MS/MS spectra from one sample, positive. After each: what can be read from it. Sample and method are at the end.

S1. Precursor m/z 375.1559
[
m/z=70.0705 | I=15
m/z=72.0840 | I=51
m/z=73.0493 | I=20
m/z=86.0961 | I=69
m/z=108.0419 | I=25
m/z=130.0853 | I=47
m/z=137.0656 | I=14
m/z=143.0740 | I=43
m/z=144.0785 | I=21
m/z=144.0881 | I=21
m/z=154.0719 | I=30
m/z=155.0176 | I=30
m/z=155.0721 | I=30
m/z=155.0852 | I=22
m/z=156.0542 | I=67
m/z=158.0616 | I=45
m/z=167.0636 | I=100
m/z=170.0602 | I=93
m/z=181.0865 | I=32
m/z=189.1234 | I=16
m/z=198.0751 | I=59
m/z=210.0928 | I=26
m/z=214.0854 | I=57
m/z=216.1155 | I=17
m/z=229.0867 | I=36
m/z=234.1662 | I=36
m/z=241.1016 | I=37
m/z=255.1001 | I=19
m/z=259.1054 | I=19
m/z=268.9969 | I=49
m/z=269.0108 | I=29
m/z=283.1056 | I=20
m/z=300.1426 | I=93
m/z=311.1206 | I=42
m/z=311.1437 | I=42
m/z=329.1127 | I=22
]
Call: Best ion formula, uncertain: C19H23N2O6+. This ion alone may not settle the call. tR 10.3 min.

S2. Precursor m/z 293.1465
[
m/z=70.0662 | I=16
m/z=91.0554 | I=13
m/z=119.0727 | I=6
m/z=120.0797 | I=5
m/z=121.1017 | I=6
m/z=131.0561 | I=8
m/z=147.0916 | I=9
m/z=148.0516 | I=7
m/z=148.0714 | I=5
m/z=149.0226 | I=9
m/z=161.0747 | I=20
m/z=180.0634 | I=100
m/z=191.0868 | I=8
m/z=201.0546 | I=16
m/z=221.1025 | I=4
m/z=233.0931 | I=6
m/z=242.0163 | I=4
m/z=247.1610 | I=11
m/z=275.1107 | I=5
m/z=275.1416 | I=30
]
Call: Best ion formula, uncertain: C13H22N2NaO4+. Confidence 0.57. tR 10.5 min.
Peak assignments: 70.0662 C4H8N+; 91.0554 C7H7+; 121.1017 C9H13+; 147.0916 C9H11N2+; 149.0226 C8H5O3+; 180.0634 C7H11NNaO3+

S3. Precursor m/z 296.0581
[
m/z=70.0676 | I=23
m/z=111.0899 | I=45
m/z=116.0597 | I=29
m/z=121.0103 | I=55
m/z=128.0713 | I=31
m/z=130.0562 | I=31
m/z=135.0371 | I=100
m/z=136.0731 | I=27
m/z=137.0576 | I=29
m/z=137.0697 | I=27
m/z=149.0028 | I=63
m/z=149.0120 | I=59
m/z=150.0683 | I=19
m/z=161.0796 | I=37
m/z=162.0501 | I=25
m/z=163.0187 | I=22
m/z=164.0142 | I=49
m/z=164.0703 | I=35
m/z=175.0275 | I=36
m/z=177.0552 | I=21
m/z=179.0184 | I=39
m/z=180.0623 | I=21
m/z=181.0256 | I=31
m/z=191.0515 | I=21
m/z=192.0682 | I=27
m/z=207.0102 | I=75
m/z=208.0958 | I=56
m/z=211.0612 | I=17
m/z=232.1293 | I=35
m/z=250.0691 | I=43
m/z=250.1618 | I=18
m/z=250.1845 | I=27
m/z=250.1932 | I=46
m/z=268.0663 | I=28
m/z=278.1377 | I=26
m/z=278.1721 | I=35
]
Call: Low-mass fragments fit 128.0713 C6H10NO2+. tR 10.4 min.

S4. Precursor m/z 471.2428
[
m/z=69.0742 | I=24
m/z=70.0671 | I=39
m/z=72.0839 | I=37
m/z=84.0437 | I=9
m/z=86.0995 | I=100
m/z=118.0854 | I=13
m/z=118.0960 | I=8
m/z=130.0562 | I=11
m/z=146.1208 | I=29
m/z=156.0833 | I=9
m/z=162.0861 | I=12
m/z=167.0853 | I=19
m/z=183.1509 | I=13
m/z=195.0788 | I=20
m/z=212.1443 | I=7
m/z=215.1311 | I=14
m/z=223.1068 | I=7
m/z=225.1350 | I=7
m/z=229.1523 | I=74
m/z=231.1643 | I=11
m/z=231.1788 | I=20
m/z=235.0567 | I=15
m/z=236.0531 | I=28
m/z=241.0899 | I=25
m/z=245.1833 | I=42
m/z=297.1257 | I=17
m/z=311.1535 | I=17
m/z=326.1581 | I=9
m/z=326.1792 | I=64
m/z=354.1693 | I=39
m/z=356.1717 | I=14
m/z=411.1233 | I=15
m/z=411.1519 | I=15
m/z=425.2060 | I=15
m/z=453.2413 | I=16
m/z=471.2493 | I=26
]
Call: Best ion formula, uncertain: C21H35N4O8+. The call may need more than this one scan. tR 10.4 min.

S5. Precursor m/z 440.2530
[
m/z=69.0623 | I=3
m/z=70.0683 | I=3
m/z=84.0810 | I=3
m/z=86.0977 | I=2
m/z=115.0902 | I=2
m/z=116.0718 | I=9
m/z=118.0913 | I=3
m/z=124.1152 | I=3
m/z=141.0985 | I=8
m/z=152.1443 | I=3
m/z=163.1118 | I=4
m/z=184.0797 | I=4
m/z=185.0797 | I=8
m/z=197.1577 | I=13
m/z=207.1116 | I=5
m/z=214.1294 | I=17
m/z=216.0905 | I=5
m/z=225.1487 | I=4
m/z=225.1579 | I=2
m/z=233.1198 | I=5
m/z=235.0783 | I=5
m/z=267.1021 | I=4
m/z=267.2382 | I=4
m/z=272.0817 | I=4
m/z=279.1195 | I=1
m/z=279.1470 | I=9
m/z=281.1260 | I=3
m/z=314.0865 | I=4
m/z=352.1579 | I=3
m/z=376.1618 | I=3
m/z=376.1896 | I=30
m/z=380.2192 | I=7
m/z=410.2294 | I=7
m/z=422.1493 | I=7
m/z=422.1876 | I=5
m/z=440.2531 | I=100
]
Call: Low-mass fragments fit 152.1443 C10H18N+, 116.0718 C5H10NO2+, 84.0810 C5H10N+. tR 10.4 min.

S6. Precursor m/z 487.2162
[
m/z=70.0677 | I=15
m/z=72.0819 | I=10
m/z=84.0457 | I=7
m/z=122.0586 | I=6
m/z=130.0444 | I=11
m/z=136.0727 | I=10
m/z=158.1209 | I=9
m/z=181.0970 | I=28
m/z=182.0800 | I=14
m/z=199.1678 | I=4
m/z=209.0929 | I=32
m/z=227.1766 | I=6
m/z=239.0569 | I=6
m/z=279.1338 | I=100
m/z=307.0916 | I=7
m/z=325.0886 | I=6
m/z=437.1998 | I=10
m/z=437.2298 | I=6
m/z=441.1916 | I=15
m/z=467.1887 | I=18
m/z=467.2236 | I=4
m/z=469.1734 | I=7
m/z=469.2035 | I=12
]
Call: Ranked ion formulas (unconfirmed): C25H29F2N4O4+ 0.22. Low-mass fragments fit 72.0819 C4H10N+. tR 10.4 min.

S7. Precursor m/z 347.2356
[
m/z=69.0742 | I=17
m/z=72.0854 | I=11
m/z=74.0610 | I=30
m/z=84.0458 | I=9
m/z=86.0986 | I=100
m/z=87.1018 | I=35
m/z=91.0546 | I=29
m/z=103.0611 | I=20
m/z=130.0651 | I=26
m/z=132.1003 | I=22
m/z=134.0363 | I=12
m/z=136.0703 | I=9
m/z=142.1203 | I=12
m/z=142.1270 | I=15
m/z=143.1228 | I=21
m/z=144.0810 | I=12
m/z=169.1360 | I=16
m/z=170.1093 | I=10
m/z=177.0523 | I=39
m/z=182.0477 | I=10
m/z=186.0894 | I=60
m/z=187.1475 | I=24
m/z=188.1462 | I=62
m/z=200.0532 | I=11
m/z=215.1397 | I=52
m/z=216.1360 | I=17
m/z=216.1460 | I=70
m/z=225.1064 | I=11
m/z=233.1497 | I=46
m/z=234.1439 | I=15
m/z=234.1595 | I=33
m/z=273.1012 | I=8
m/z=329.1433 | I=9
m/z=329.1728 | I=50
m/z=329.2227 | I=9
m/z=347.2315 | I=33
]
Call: Low-mass fragments fit 144.0810 C10H10N+, 130.0651 C9H8N+, 91.0546 C7H7+, 74.0610 C3H8NO+. Often a marker: 130.0651 (indole methylene), 91.0546 (benzyl or tropylium); isomers are possible. tR 10.4 min.

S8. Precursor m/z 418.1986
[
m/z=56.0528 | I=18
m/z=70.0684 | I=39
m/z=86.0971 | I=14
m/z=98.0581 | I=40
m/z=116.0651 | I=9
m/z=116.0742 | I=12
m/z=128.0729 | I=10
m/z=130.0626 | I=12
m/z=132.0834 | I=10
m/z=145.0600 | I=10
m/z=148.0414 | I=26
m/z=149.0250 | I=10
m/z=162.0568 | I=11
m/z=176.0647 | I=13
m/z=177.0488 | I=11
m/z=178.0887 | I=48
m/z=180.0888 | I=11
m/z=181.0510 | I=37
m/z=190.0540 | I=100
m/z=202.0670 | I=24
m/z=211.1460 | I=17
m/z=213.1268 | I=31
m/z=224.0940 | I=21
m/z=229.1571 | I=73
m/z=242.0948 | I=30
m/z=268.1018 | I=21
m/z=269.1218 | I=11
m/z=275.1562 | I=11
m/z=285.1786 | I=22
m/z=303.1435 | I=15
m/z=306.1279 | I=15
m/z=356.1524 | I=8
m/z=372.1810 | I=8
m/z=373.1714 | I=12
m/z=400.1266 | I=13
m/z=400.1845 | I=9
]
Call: Low-mass fragments fit 145.0600 C5H9N2O3+, 86.0971 C5H12N+. tR 10.4 min.

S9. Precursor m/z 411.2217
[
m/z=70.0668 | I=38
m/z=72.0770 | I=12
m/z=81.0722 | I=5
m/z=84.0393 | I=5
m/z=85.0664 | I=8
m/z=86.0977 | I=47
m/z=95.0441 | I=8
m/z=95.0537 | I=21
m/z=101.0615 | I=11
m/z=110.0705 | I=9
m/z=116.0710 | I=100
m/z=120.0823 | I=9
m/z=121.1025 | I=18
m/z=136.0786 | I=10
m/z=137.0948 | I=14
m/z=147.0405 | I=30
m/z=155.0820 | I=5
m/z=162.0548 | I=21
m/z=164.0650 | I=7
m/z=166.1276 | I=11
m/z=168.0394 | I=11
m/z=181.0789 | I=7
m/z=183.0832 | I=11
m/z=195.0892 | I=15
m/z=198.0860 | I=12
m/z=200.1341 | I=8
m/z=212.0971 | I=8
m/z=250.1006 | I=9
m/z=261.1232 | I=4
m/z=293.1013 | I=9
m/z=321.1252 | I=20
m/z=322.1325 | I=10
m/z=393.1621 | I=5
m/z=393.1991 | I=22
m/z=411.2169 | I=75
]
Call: Low-mass fragments fit 168.0394 C6H6N3O3+, 116.0710 C5H10NO2+. tR 10.3 min.

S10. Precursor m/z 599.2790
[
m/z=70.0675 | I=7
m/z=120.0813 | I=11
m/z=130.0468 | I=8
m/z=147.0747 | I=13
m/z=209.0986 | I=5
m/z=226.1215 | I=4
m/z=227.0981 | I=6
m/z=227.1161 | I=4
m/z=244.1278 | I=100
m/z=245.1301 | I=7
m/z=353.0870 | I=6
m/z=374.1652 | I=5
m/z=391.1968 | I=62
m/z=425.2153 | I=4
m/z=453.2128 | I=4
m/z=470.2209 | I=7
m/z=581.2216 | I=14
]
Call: Ion C29H39N6O8+, likely [M+H]+ of C29H38N6O8; structure open. Confidence 0.82. tR 10.3 min.
Candidates for C29H38N6O8 [M+H]+, with the chance of each: 0.11 NC(=O)CCC(NC(=O)C1CCCN1C(=O)C(Cc1ccccc1)NC(=O)C1CCCN1C(=O)C1CCC(=O)N1)C(=O)O (in silico); 0.89 other
Peak assignments: 120.0813 C8H10N+; 227.0981 C5H15N4O6+; 353.0870 C17H13N4O5+; 391.1968 C19H27N4O5+

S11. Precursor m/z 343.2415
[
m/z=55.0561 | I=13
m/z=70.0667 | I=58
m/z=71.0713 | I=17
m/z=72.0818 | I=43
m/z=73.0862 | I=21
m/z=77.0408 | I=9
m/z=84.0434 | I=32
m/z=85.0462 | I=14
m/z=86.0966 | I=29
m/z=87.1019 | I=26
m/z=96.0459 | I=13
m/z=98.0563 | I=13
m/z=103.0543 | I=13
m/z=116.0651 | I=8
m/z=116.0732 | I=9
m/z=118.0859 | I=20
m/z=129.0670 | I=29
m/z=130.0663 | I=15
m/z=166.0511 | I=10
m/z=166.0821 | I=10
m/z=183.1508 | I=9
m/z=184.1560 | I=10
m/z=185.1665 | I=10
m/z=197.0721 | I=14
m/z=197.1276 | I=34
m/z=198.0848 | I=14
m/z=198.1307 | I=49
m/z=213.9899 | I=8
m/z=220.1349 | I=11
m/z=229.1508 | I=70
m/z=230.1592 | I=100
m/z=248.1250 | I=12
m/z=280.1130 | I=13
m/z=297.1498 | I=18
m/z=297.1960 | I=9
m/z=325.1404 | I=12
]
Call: Best ion formula, uncertain: C17H32N3O4+. The selected precursor is its M+1 isotope peak. tR 10.4 min.

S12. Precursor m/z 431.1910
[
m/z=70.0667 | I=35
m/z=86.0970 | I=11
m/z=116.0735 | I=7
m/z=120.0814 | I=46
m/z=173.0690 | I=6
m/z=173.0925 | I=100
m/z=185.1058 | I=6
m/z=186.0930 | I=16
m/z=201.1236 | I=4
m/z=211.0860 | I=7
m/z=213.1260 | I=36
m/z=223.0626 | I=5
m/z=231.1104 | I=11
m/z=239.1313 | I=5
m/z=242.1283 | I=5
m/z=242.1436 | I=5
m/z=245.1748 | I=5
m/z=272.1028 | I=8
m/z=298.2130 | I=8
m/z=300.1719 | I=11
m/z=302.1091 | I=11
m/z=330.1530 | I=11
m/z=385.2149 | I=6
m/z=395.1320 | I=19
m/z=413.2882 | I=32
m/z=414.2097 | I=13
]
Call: Low-mass fragments fit 120.0814 C8H10N+, 86.0970 C5H12N+. Often a marker: 120.0814 (phenylalanine immonium); isomers are possible. tR 10.3 min.

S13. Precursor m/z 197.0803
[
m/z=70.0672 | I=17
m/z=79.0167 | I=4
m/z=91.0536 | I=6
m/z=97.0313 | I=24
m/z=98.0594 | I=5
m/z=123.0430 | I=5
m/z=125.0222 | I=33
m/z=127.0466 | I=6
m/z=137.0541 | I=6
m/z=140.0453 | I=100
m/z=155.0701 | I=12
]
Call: The ion is C10H13O4+. A better scan would help confirm this. tR 10.4 min.

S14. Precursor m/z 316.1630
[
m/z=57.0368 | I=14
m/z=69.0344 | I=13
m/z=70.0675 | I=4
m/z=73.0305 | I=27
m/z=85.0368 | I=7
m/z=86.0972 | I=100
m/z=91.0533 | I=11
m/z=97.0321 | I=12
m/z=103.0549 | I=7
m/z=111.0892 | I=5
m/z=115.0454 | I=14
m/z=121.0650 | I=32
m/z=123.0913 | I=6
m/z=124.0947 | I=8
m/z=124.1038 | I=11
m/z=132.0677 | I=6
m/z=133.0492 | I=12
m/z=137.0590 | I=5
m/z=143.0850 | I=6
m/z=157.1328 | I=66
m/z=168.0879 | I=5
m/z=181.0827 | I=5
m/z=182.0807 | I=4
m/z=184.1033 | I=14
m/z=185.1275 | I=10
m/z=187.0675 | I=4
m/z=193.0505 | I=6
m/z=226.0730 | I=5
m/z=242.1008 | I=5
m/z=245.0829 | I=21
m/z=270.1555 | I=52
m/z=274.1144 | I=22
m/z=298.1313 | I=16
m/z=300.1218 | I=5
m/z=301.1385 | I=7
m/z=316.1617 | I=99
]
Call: Low-mass fragments fit 143.0850 C11H11+, 123.0913 C7H11N2+, 103.0549 C8H7+, 86.0972 C5H12N+, 69.0344 C4H5O+. Often a marker: 86.0972 (leucine or isoleucine immonium); isomers are possible. tR 10.3 min.

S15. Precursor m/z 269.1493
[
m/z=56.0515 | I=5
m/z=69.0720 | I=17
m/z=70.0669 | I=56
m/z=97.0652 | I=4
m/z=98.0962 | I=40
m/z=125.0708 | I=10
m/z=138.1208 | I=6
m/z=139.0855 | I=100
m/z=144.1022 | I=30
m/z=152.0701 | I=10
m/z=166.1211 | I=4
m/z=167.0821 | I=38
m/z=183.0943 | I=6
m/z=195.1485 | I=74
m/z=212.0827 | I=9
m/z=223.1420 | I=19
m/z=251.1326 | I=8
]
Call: Precursor loses C2H2O3 to 195.1485. Low-mass fragments fit 98.0962 C6H12N+. tR 10.4 min.

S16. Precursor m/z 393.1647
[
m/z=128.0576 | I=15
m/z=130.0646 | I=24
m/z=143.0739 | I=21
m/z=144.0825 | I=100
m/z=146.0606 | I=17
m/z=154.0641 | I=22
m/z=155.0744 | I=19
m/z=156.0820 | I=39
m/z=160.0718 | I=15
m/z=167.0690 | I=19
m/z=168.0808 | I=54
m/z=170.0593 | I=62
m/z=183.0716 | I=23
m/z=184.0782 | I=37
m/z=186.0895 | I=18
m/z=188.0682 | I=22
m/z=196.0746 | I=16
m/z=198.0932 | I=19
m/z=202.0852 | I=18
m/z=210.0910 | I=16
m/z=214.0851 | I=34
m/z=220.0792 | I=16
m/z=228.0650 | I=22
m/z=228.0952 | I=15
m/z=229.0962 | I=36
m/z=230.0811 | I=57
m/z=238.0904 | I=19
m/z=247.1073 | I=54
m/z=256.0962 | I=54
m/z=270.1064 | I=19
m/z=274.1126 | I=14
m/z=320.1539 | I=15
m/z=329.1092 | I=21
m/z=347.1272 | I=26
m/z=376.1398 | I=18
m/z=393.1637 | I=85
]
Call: Best ion formula, uncertain: C19H25N2O7+. Confidence 0.78. tR 10.3 min.
Peak assignments: 130.0646 C9H8N+; 143.0739 C10H9N+•; 146.0606 C9H8NO+; 154.0641 C11H8N+; 156.0820 C11H10N+; 168.0808 C12H10N+; 170.0593 C11H8NO+; 196.0746 C13H10NO+; 202.0852 C12H12NO2+; 210.0910 C14H12NO+; 214.0851 C13H12NO2+; 228.0650 C13H10NO3+; 229.0962 C13H13N2O2+; 230.0811 C13H12NO3+; 247.1073 C13H15N2O3+; 256.0962 C15H14NO3+; 376.1398 C19H22NO7+ loss of NH3; 393.1637 precursor

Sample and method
Source given for the study: vinegar
Instrument: Agilent 5977B,  TripleTOF5600
Run details: material: commercial vinegar
Title: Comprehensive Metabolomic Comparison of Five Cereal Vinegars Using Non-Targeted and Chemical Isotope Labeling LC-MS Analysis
